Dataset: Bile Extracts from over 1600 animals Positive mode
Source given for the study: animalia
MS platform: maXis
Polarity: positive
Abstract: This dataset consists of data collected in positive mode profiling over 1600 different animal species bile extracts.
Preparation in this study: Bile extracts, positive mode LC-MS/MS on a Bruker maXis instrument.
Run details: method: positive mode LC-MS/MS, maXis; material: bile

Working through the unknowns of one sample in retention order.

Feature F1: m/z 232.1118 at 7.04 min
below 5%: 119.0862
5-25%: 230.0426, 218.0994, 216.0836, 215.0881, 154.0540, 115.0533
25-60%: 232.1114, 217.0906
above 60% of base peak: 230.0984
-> Ion formula C17H14N+; adduct and structure open.

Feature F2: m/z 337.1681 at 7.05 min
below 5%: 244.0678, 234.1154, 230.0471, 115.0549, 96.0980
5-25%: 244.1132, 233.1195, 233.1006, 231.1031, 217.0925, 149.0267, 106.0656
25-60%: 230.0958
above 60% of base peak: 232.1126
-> By mass alone: 106.0656 C7H8N+. Formula candidates: C16H25N4O2S+, score 0.09.

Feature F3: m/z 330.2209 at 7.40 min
below 5%: 328.0849, 275.1643, 274.1459, 251.0512, 237.1290, 234.0379, 196.1071, 154.0698, 148.1109 [C10H14N+], 105.0726
5-25%: 182.0981 [C13H12N+], 149.0269, 134.0963 [C9H12N+]
above 60% of base peak: 330.2191 [C24H28N+ (precursor)]
-> Best ion formula, uncertain: C24H28N+. (p = 0.56).
Ranked candidates: N-(4-tert-butylphenyl)-4-(1-phenylethyl)aniline, CC(c1ccccc1)c1ccc(Nc2ccc(C(C)(C)C)cc2)cc1 as [M+H]+ 0.13; N-(4-tert-butylphenyl)-4-(2-phenylethyl)aniline, CC(C)(C)c1ccc(Nc2ccc(CCc3ccccc3)cc2)cc1 as [M+H]+ 0.10; Phenomorphan, Oc1ccc2c(c1)C13CCCCC1C(C2)N(CCc1ccccc1)CC3 as [M+H-H2O]+ 0.05; not listed 0.72

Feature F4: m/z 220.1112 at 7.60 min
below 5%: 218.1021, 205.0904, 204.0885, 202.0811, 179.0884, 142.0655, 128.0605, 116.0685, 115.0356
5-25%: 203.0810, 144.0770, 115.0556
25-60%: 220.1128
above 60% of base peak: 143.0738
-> Formula candidates: C16H14N+, score 0.91. The first would be C16H13N as [M+H]+.

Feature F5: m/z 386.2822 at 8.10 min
below 5%: 316.2058 [C23H26N+ loss of C5H10], 265.2678, 225.0497, 184.8867, 135.1023, 133.0934, 119.0749, 117.0564
5-25%: 315.1959, 314.1806, 184.0684, 105.0722
25-60%: 134.0961 [C9H12N+]
above 60% of base peak: 386.2833 [C28H36N+ (precursor)]
-> Likely formula C28H35N ([M+H]+, ion C28H36N+). Class: Benzene and substituted derivatives. This scan alone may not settle the call. (p = 0.90)

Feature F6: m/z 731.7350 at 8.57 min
below 5%: 368.3793, 367.2890, 320.8659, 285.2844, 284.2481, 226.9481, 200.9507, 184.0459, 135.0062
5-25%: 367.3256, 284.2943 [C18H38NO+], 184.0710
25-60%: 367.3727
above 60% of base peak: 366.3717 [C24H48NO+]
-> Best ion formula, uncertain: C48H95N2O2+. (p = 0.78)

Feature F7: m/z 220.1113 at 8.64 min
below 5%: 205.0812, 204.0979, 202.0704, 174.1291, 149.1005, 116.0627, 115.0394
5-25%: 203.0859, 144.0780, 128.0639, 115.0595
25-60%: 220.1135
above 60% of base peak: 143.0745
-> Mass differences fit NH3 to 203.0859. Formula candidates: C16H14N+, score 0.95. The first would be C16H13N as [M+H]+.

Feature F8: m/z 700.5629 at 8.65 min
5-25%: 639.4670, 638.4548, 638.4128, 515.4810 [C35H63O2+], 515.4483, 514.4551, 282.2820 [C18H36NO+], 265.2677, 200.9520, 184.8851, 158.9602
25-60%: 264.2646, 226.9517
above 60% of base peak: 184.0743
-> A weak lead: PC O-32:1, C40H80NO7P, [M+H-H2O]+. (p = 0.56)

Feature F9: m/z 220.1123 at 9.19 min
below 5%: 218.0735, 205.0513, 204.0837, 203.0944, 178.0770, 143.0240, 142.0656 [C10H8N+ loss of C6H6], 128.0516
5-25%: 144.0759, 115.0546 [C9H7+]
25-60%: 220.1116 [C16H14N+ (precursor)]
above 60% of base peak: 143.0719
-> Tentatively N-Phenyl-1-naphthylamine, c1ccc(Nc2cccc3ccccc23)cc1 or a related isomer (C16H13N, [M+H]+). Class: Naphthalenes. (p = 0.62).
Ranked candidates for C16H13N [M+H]+: N-Phenyl-1-naphthylamine, c1ccc(Nc2cccc3ccccc23)cc1 0.28; N-Phenyl-2-naphthylamine, c1ccc(Nc2ccc3ccccc3c2)cc1 0.28; C1=CC(=CNc2ccc3ccccc3c2)C=C1 0.04; not listed 0.40

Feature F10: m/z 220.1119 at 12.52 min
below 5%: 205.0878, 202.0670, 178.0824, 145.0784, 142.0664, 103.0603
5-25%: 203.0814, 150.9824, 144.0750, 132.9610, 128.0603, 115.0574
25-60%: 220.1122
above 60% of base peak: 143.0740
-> Formula candidates: C16H14N+, score 0.79. The first would be C16H13N as [M+H]+.

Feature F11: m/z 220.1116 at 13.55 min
below 5%: 218.0979, 206.9852, 205.0808, 202.0440, 134.9427, 134.0166, 117.0588, 105.0309
5-25%: 203.0874 [C16H11+ loss of NH3], 144.0802 [C10H10N+ loss of C6H4], 128.0614, 115.0545 [C9H7+]
25-60%: 220.1134 [C16H14N+ (precursor)]
above 60% of base peak: 143.0734
-> Tentatively N-Phenyl-1-naphthylamine, c1ccc(Nc2cccc3ccccc23)cc1 or a related isomer (C16H13N, [M+H]+). Class: Naphthalenes. (p = 0.62).
Ranked candidates for C16H13N [M+H]+: N-Phenyl-1-naphthylamine, c1ccc(Nc2cccc3ccccc23)cc1 0.28; N-Phenyl-2-naphthylamine, c1ccc(Nc2ccc3ccccc3c2)cc1 0.28; C1=CC(=CNc2ccc3ccccc3c2)C=C1 0.04; not listed 0.40
